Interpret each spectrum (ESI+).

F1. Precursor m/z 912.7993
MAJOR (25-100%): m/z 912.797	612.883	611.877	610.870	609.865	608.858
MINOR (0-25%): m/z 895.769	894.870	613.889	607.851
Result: The ion is C58H106NO6+. A better scan would help confirm this. Much of the strong signal is not assigned to this ion. Retention time: 629 s.

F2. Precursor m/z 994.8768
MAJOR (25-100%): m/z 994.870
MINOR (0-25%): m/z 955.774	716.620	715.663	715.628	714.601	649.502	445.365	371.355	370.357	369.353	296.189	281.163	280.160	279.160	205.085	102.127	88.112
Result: Small ions: 102.127 C6H16N+, 88.112 C5H14N+. Retention time: 629 s.

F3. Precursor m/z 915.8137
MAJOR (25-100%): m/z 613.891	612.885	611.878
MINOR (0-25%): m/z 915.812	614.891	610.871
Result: Best ion formula, uncertain: C57H107N2O6+. Another ion of the same compound would help confirm this. Much of the strong signal is not assigned to this ion. Retention time: 631 s.

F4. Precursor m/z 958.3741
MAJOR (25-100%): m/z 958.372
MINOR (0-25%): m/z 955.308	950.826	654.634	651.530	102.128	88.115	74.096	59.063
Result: Small ions: 102.128 C6H16N+, 74.096 C4H12N+. Retention time: 631 s.

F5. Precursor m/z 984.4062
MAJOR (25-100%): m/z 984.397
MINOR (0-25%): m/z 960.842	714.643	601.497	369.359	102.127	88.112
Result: Small ions: 102.127 C6H16N+, 88.112 C5H14N+. Retention time: 632 s.

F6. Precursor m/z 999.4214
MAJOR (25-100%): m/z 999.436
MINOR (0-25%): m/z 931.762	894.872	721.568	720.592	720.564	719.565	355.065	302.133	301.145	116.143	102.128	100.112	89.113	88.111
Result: Small ions: 116.143 C7H18N+, 102.128 C6H16N+, 100.112 C6H14N+, 88.111 C5H14N+. Retention time: 632 s.

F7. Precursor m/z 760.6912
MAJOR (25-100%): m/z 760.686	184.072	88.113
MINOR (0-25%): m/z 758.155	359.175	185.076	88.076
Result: Small ions: 88.113 C5H14N+, 88.076 C4H10NO+. Retention time: 638 s.

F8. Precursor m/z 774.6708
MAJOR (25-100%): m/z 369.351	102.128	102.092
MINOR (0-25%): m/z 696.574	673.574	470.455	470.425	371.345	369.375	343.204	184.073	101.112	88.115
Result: Small ions: 102.128 C6H16N+, 102.092 C5H12NO+. Retention time: 639 s.

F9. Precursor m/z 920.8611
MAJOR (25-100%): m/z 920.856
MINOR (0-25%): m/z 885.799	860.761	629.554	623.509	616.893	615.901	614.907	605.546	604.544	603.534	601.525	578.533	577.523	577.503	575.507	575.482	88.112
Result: The ion is C58H114NO6+. Retention time: 641 s.

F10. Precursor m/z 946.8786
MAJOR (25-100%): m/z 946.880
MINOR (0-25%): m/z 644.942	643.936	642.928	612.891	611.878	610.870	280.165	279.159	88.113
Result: Best ion formula, uncertain: C60H116NO6+. A better scan would help confirm this. Retention time: 642 s.
Annotated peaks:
  279.159 C16H23O4+
  946.880 precursor

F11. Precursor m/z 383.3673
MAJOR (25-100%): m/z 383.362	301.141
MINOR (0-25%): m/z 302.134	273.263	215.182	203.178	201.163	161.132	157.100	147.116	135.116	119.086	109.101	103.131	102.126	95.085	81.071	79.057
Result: Best ion formula, uncertain: C28H47+. A better scan would help confirm this. Retention time: 645 s.

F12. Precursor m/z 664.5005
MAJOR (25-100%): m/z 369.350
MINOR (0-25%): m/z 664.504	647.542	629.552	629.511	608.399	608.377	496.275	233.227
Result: Best ion formula, uncertain: C39H70NO5S+. A better scan would help confirm this. Retention time: 645 s.
Annotated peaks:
  369.350 C27H45+
  664.504 precursor

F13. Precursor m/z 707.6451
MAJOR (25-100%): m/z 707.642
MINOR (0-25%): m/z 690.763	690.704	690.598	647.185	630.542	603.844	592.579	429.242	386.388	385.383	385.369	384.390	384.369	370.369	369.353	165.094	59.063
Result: Best ion formula, uncertain: C47H83N2O2+. Another ion of the same compound would help confirm this. Retention time: 649 s.

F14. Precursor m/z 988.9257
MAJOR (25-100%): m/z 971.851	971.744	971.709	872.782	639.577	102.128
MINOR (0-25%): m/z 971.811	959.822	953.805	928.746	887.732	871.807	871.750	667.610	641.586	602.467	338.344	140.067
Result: Best ion formula, uncertain: C63H122NO6+. Class: Glycerolipids. Retention time: 655 s.
Annotated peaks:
  871.807 C57H107O5+ loss of C6H15NO
  872.782 C56H104O6+•

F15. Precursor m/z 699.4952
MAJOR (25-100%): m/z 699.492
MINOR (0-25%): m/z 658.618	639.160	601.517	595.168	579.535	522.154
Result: Likely formula C37H73O8P ([M+Na]+, ion C37H73NaO8P+). Retention time: 661 s.

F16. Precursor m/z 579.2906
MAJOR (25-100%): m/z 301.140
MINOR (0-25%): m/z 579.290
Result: The ion is C32H44NaO8+. A better scan would help confirm this. Retention time: 671 s.
Annotated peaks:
  301.140 C16H22NaO4+
  579.290 precursor

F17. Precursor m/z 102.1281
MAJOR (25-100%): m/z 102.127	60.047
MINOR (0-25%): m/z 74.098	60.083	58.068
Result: Best ion formula, uncertain: C6H16N+. Much of the strong signal is not assigned to this ion. Retention time: 672 s.

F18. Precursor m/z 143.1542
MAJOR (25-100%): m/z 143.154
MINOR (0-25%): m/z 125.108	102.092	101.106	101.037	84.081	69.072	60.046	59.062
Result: Best ion formula, uncertain: C8H19N2+. A better scan would help confirm this. Retention time: 675 s.

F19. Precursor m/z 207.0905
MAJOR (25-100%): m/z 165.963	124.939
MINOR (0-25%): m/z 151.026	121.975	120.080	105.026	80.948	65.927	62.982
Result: Probably not a sample metabolite as such: calcium adduct ion, CaC8H18NONa+. Retention time: 675 s.

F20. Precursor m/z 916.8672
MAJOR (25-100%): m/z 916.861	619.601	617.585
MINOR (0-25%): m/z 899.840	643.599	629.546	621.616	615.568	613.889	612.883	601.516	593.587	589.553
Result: Best ion formula, uncertain: C59H114NO5+. Retention time: 682 s.
Annotated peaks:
  589.553 C39H73O3+
  593.587 C39H77O3+
  615.568 C41H75O3+
  617.585 C41H77O3+
  619.601 C41H79O3+
  621.616 C41H81O3+
  643.599 C43H79O3+
  899.840 C59H111O5+ loss of NH3
  916.861 precursor

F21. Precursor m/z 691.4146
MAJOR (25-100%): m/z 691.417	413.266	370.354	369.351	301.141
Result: Best ion formula, uncertain: C40H60NaO8+. Retention time: 683 s.
Annotated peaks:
  301.141 C16H22NaO4+
  369.351 C27H45+
  691.417 precursor

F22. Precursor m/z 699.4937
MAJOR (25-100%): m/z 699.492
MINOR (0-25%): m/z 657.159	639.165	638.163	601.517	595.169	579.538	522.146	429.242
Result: The ion is C37H73NaO8P+. A better scan would help confirm this. Retention time: 693 s.

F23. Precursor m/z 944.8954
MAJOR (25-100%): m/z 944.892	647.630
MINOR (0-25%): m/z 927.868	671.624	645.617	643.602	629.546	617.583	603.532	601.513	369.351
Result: Mass differences fit NH3 to 927.868. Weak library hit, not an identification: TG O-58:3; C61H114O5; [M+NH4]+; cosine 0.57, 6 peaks. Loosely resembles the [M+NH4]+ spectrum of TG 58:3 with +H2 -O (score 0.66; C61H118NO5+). Retention time: 697 s.

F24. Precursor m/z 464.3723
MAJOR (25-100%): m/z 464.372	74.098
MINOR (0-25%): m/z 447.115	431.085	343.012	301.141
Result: Best ion formula, uncertain: C28H50NO4+. A better scan would help confirm this. Retention time: 702 s.

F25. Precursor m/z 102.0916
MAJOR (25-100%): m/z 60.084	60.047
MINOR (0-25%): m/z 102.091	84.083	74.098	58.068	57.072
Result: Best ion formula, uncertain: C5H12NO+. Retention time: 703 s.

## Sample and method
Source: Mus musculus
Sample: strain: C57BL/6; time: 16 weeks of age; material: plasma; treatment: high-fat diet plus streptozotocin
Data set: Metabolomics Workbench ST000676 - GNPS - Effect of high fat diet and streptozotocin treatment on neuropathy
